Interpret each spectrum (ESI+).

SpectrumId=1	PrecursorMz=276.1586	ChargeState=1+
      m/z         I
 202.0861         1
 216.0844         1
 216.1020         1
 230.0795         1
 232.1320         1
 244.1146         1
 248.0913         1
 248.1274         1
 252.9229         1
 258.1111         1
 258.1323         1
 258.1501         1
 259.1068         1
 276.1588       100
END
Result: Tentative composition C16H22NO3+. RT = 43 s

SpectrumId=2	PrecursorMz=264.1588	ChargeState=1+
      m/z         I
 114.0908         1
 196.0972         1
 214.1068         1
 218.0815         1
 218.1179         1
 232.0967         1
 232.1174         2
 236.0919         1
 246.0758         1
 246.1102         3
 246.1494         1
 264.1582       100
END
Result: Tentative composition C15H22NO3+. A better scan would help confirm this. RT = 75 s

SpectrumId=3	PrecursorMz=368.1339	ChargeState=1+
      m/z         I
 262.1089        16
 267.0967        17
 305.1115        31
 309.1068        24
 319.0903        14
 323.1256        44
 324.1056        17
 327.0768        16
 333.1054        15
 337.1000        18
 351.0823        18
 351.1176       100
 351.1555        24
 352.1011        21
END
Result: Reads as metal adduct ion. RT = 73 s

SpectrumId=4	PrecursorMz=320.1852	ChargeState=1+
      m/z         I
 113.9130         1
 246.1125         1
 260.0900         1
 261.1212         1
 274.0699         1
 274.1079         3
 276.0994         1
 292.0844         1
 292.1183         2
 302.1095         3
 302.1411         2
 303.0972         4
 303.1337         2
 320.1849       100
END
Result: Tentative composition C18H26NO4+. Another ion of the same compound would help confirm this. RT = 82 s

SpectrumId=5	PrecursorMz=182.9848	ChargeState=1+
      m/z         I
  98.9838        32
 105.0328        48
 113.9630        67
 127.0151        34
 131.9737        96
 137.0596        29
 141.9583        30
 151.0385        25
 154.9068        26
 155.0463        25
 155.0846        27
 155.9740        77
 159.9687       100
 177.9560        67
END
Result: Probably not a sample metabolite as such: iron adduct ion, FeC5H7N2O2+. A better scan would help confirm this. RT = 50 s

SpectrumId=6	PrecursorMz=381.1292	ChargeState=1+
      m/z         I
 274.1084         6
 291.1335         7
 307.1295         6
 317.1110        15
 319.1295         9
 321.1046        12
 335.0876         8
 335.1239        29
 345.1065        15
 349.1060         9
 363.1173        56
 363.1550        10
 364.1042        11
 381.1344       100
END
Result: Reads as metal adduct ion. RT = 76 s

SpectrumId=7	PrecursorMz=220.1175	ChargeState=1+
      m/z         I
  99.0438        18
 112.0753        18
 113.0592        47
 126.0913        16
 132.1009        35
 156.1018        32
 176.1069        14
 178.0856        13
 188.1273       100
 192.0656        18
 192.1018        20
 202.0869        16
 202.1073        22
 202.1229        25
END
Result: Ion C9H18NO5+, likely [M+H]+ of C9H17NO5; structure open. RT = 57 s

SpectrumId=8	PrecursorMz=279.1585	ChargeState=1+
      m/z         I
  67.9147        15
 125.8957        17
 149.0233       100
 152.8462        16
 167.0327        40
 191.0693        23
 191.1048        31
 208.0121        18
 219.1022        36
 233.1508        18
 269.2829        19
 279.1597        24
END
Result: Ion C16H23O4+, likely [M+H]+ of C16H22O4; structure open. RT = 29 s

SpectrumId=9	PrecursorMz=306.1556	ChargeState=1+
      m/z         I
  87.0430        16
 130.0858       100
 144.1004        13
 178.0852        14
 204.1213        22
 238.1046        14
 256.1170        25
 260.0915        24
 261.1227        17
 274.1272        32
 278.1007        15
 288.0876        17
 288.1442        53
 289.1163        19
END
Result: Neutral losses: H2O to 288.1442. Low-mass fragments fit 130.0858 C6H12NO2+, 87.0430 C4H7O2+. RT = 61 s

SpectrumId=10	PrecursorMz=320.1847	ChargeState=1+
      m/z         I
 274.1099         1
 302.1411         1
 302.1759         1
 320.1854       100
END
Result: Tentative composition C18H26NO4+. A better scan would help confirm this. RT = 44 s

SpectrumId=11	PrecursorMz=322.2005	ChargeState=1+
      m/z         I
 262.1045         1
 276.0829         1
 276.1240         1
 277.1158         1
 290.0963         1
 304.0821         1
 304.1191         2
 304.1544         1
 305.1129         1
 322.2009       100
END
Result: Tentative composition C18H28NO4+. A better scan would help confirm this. RT = 41 s

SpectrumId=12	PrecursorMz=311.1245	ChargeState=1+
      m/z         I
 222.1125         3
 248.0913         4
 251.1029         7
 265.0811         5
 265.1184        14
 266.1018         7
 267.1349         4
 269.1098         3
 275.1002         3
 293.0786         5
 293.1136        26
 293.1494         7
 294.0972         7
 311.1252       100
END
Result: Neutral losses: NH3 to 294.0972, H2O to 293.1136, CH3NO to 266.1018, CH2O2 to 265.1184. RT = 70 s

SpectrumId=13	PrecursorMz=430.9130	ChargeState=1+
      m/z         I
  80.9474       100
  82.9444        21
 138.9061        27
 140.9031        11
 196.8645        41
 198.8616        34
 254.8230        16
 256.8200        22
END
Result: Reads as inorganic or metal-containing ion. RT = 35 s

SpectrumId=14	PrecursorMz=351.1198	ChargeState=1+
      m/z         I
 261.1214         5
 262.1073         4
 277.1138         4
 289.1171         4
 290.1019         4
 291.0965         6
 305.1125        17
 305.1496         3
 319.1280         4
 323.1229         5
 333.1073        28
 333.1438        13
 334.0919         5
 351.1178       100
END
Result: Neutral losses: NH3 to 334.0919. RT = 78 s

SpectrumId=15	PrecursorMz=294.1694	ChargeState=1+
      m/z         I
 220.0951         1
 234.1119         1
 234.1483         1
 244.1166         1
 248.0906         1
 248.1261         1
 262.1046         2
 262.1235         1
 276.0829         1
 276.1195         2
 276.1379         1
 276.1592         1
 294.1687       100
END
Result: Tentative composition C16H24NO4+. RT = 41 s

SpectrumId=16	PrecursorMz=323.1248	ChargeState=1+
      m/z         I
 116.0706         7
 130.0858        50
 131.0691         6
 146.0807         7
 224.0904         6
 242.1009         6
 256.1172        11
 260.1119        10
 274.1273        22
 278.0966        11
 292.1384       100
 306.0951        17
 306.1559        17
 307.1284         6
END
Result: Low-mass fragments fit 146.0807 C6H12NO3+, 130.0858 C6H12NO2+, 116.0706 C5H10NO2+. RT = 63 s

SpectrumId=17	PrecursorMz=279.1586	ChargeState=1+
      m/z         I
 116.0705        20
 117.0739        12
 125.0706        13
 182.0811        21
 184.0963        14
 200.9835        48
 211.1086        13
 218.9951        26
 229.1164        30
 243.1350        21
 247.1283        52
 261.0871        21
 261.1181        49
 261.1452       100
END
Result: Tentative composition C16H23O4+. RT = 50 s

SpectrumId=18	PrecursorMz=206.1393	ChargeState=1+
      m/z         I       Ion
  74.0595         4 C3H8NO+ (C6H12O3 lost)
  88.0752         2 C4H10NO+ (C5H10O3 lost)
  97.0642         6 C6H9O+ (C3H11NO3 lost)
  99.0436        20 C5H7O2+ (C4H13NO2 lost)
 112.0751         4 C6H10NO+ (C3H10O3 lost)
 113.0591         3 C6H9O2+ (C3H11NO2 lost)
 118.0858        38 C5H12NO2+ (C4H8O2 lost)
 126.0910         2 C7H12NO+ (C2H8O3 lost)
 132.1016         9 C6H14NO2+ (C3H6O2 lost)
 143.0697         2 C7H11O3+ (C2H9NO lost)
 156.1013         3 C8H14NO2+ (CH6O2 lost)
 174.1119        14 C8H16NO3+ (CH4O lost)
 178.0860         2
 206.1381       100 C9H20NO4+ (precursor)
END
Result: Ion C9H20NO4+, likely [M+H]+ of C9H19NO4; structure open. RT = 61 s

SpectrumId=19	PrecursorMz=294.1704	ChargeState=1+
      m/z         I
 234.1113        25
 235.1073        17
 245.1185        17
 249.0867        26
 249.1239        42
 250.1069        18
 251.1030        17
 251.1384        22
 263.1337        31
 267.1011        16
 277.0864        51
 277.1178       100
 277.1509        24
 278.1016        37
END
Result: Reads as metal adduct ion. RT = 77 s

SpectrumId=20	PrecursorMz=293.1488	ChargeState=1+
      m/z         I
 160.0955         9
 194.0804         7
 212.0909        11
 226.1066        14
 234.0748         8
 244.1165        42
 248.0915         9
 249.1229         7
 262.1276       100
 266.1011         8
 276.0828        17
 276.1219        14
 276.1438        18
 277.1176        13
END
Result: Probably not a sample metabolite as such: calcium adduct ion, CaC12H26N2O2Na+. RT = 71 s

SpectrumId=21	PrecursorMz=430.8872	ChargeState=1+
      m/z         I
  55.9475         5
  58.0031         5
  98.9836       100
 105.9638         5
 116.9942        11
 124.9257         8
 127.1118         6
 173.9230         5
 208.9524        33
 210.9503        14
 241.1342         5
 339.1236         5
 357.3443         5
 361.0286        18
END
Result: Reads as inorganic or metal-containing ion. RT = 23 s

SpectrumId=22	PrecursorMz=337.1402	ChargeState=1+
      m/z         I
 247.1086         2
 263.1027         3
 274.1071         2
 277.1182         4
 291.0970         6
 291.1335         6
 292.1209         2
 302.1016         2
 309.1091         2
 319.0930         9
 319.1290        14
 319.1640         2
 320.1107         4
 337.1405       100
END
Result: Neutral losses: H2O to 319.1290, CH2O2 to 291.1335, C2H6O to 291.0970, C2H4O2 to 277.1182. RT = 80 s

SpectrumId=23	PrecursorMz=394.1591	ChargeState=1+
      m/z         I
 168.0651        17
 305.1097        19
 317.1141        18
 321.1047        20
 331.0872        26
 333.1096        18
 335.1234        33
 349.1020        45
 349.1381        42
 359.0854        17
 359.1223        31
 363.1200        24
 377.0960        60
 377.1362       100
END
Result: Neutral losses: H2O + NH3 to 359.1223, CH3NO to 349.1381. Low-mass fragments fit 168.0651 C8H10NO3+. RT = 72 s

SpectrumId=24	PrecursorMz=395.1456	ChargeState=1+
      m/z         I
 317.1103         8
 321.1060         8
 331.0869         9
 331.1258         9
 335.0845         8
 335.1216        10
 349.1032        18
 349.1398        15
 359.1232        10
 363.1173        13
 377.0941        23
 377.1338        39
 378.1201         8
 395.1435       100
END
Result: Reads as metal adduct ion. RT = 60 s

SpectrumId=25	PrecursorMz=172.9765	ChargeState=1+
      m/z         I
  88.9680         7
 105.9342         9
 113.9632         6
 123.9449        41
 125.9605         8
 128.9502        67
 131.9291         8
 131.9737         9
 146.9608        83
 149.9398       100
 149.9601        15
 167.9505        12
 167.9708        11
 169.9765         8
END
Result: Reads as inorganic or metal-containing ion. RT = 47 s

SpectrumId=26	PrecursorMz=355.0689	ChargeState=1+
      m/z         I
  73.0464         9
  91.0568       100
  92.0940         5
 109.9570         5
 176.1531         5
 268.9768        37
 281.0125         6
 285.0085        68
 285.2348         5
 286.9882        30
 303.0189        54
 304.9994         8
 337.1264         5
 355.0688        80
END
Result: Reads as siloxane background ion. A better scan would help confirm this. RT = 6 s

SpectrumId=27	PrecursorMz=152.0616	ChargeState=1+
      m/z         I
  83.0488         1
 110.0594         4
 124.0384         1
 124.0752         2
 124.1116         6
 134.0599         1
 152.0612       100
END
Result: No annotation. RT = 71 s

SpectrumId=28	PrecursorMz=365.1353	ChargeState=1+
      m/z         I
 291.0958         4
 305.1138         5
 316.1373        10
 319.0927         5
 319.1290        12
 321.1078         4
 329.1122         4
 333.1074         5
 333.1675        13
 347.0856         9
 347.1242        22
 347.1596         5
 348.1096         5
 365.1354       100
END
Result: Neutral losses: H2O to 347.1242, CH2O2 to 319.1290, C2H6O to 319.0927, C2H4O2 to 305.1138. RT = 63 s

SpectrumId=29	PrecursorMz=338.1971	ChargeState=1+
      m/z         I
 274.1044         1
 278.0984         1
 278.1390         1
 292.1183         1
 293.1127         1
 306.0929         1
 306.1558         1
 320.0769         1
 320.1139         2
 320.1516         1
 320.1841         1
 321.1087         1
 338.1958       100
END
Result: Tentative composition C18H28NO5+. Another ion of the same compound would help confirm this. RT = 41 s

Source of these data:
Source given for the study: environmental samples
MS platform: Q Exactive
Run details: setting: Eastern Tropical North Pacific, deep water (>500 m); material: deep seawater dissolved organic matter
Dataset: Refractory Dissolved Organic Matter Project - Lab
